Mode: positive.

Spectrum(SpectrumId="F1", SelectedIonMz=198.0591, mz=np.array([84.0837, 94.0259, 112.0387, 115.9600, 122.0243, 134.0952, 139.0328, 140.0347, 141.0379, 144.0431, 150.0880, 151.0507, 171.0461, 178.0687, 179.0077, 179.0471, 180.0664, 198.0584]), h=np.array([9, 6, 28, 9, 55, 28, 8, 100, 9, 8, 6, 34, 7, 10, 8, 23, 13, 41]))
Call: By mass alone: 112.0387 C5H6NO2+. No confident formula. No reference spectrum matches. tR 122 s.

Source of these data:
Organism: Homo sapiens
Instrument: maXis impact HD
Sample: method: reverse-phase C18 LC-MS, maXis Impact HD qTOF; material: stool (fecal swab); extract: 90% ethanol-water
Title: American Gut Phase 1 - Metabolomics
Keywords: human, stool, fecal, metabolome
Accession: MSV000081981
